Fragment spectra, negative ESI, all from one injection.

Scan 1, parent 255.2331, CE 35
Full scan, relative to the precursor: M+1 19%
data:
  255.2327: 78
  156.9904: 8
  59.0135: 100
C16H31O2-; most likely C16H32O2 as [M-H]-. No structure assigned. Retention time: 12.3 min.
Structure candidates for C16H32O2 [M-H]-, most likely first: 25% Tetradecyl acetate, CCCCCCCCCCCCCCOC(C)=O | 5% tetradecan-2-yl acetate, CCCCCCCCCCCCC(C)OC(C)=O | 4% tetradecan-6-yl acetate, CCCCCCCCC(CCCCC)OC(C)=O | 4% tetradecan-7-yl acetate, CCCCCCCC(CCCCCC)OC(C)=O | 62% not listed

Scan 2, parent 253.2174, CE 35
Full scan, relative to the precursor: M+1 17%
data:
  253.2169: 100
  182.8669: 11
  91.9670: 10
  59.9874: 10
Best ion formula, uncertain: C16H29O2-. Retention time: 12.3 min.

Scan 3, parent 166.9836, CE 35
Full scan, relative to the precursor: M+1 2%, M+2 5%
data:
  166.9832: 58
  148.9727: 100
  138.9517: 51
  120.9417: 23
Likely iron adduct ion: FeC3H11O2S-. Retention time: 12.2 min.

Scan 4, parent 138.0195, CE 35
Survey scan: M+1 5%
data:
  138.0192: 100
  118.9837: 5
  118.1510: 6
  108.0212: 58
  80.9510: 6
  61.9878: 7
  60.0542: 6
The ion is C6H4NO3-. Retention time: 12.3 min.

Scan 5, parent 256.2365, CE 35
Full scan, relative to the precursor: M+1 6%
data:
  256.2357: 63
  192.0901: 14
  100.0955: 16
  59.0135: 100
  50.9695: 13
C16H31O2-; most likely C16H32O2 as [M-H]-. No structure assigned. The selected precursor is its M+1 isotope peak. Retention time: 12.3 min.

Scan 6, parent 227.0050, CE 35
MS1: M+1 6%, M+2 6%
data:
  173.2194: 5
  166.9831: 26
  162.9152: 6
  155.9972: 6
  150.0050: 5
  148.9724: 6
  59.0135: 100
Losses from the precursor: C2H4O2 to 166.9831. No confident formula. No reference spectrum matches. Retention time: 12.2 min.

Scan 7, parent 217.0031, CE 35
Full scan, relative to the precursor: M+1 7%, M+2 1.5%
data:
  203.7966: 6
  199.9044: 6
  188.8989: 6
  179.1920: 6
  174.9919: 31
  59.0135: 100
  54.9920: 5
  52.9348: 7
Losses from the precursor: C2H2O to 174.9919. Tentative formulas, best first: C4H11O6P2- (score 0.25, explains 52%); C5H5N4O4S- (score 0.09, explains 52%). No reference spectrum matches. Retention time: 12.2 min.

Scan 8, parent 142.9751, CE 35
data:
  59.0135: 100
Best ion formula, uncertain: C2H4ClO5-. Another ion of the same compound would help confirm this. The spectrum may be mixed. Retention time: 12.3 min.

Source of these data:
Species: Vibrio cholerae
Acquired on: Thermo Fusion Orbitrap
Study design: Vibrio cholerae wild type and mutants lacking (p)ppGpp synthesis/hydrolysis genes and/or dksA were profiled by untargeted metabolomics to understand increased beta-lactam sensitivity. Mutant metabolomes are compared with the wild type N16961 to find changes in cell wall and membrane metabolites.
Sample metadata: material: bacterial cells; strain: N16961 background; method: hilic neg; sample source: Bacterial origin; factor: mutanat
Title: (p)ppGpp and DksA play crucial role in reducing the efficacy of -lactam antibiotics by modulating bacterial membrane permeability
